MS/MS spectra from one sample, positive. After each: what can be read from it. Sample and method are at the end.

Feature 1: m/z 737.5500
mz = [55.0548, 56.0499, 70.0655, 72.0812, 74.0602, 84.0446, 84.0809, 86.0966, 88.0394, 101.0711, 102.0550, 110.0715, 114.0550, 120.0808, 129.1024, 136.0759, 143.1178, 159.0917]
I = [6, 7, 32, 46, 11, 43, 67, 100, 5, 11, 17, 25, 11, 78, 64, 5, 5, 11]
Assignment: Fragments with one fitting formula: 159.0917 C10H11N2+, 143.1178 C7H15N2O+, 136.0759 C8H10NO+, 129.1024 C6H13N2O+, 120.0808 C8H10N+, 114.0550 C5H8NO2+, 110.0715 C5H8N3+, 102.0550 C4H8NO2+, 101.0711 C4H9N2O+, 88.0394 C3H6NO2+, 86.0966 C5H12N+, 84.0809 C5H10N+, 84.0446 C4H6NO+, 74.0602 C3H8NO+, 72.0812 C4H10N+, 70.0655 C4H8N+, 56.0499 C3H6N+, 55.0548 C4H7+. No confident formula. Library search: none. tR 4.1 min.

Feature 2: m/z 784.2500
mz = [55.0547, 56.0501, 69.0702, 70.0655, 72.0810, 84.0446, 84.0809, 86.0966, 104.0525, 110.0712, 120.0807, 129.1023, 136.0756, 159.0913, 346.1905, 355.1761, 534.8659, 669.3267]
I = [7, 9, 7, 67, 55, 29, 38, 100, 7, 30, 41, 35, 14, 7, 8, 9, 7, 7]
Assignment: Fragments with one fitting formula: 159.0913 C10H11N2+, 136.0756 C8H10NO+, 129.1023 C6H13N2O+, 120.0807 C8H10N+, 110.0712 C5H8N3+, 86.0966 C5H12N+, 84.0809 C5H10N+, 84.0446 C4H6NO+, 72.0810 C4H10N+, 70.0655 C4H8N+, 69.0702 C5H9+, 56.0501 C3H6N+, 55.0547 C4H7+. No confident formula. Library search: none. tR 5.1 min.

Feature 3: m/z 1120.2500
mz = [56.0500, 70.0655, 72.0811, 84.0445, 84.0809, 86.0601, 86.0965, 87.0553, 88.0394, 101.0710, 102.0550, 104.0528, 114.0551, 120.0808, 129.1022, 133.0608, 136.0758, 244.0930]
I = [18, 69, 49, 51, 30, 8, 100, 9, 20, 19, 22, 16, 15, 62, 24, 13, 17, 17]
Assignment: Fragments with one fitting formula: 136.0758 C8H10NO+, 129.1022 C6H13N2O+, 120.0808 C8H10N+, 114.0551 C5H8NO2+, 102.0550 C4H8NO2+, 101.0710 C4H9N2O+, 88.0394 C3H6NO2+, 87.0553 C3H7N2O+, 86.0965 C5H12N+, 86.0601 C4H8NO+, 84.0809 C5H10N+, 84.0445 C4H6NO+, 72.0811 C4H10N+, 70.0655 C4H8N+, 56.0500 C3H6N+. No confident formula. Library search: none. tR 4.8 min.

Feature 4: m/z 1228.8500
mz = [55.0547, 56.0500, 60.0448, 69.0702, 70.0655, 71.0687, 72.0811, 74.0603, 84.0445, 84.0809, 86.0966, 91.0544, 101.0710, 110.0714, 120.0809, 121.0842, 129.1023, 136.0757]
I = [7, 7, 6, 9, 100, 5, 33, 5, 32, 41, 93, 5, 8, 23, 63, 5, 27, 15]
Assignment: Fragments with one fitting formula: 136.0757 C8H10NO+, 129.1023 C6H13N2O+, 120.0809 C8H10N+, 110.0714 C5H8N3+, 101.0710 C4H9N2O+, 86.0966 C5H12N+, 84.0809 C5H10N+, 84.0445 C4H6NO+, 74.0603 C3H8NO+, 72.0811 C4H10N+, 70.0655 C4H8N+, 69.0702 C5H9+, 60.0448 C2H6NO+, 56.0500 C3H6N+, 55.0547 C4H7+. No confident formula. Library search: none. tR 4.6 min.

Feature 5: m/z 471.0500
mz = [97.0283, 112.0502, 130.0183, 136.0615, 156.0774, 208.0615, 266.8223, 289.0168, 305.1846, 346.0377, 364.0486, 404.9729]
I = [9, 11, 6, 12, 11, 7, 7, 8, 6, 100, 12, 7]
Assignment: Fragments with one fitting formula: 136.0615 C5H6N5+, 112.0502 C4H6N3O+, 97.0283 C5H5O2+. No confident formula. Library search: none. tR 0.3 min.

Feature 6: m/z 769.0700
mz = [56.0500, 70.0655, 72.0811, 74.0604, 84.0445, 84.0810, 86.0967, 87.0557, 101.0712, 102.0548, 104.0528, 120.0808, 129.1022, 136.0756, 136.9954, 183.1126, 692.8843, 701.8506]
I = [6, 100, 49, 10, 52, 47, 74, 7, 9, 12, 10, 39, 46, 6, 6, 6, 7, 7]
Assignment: Fragments with one fitting formula: 136.0756 C8H10NO+, 129.1022 C6H13N2O+, 120.0808 C8H10N+, 102.0548 C4H8NO2+, 101.0712 C4H9N2O+, 87.0557 C3H7N2O+, 86.0967 C5H12N+, 84.0810 C5H10N+, 84.0445 C4H6NO+, 74.0604 C3H8NO+, 72.0811 C4H10N+, 70.0655 C4H8N+, 56.0500 C3H6N+. No confident formula. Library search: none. tR 4.2 min.

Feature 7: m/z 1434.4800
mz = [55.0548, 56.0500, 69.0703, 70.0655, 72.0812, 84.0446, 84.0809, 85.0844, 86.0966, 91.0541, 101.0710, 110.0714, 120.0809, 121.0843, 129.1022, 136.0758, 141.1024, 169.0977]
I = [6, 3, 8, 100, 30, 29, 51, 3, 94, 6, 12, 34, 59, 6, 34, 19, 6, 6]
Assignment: Fragments with one fitting formula: 169.0977 C8H13N2O2+, 141.1024 C7H13N2O+, 136.0758 C8H10NO+, 129.1022 C6H13N2O+, 120.0809 C8H10N+, 110.0714 C5H8N3+, 101.0710 C4H9N2O+, 91.0541 C7H7+, 86.0966 C5H12N+, 84.0809 C5H10N+, 84.0446 C4H6NO+, 72.0812 C4H10N+, 70.0655 C4H8N+, 69.0703 C5H9+, 55.0548 C4H7+. No confident formula. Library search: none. tR 4.6 min.

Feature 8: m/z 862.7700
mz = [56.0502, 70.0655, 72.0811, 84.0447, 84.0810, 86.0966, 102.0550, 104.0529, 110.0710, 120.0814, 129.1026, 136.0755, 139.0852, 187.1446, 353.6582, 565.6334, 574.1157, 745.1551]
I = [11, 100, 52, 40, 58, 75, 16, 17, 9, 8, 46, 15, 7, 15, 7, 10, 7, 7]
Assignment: Fragments with one fitting formula: 136.0755 C8H10NO+, 129.1026 C6H13N2O+, 120.0814 C8H10N+, 110.0710 C5H8N3+, 102.0550 C4H8NO2+, 86.0966 C5H12N+, 84.0810 C5H10N+, 84.0447 C4H6NO+, 72.0811 C4H10N+, 70.0655 C4H8N+, 56.0502 C3H6N+. No confident formula. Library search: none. tR 3.7 min.

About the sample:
Source: Mus musculus
Mass spectrometer: Q Exactive
Preparation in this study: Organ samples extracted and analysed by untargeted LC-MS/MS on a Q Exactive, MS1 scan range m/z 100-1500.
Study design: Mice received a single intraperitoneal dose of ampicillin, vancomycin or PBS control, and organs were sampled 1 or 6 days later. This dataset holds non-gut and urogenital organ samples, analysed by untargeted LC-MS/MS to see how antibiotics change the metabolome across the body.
Sample metadata: sex: female; material: lung
Study: ABX 3D Mouse Plates 22-28
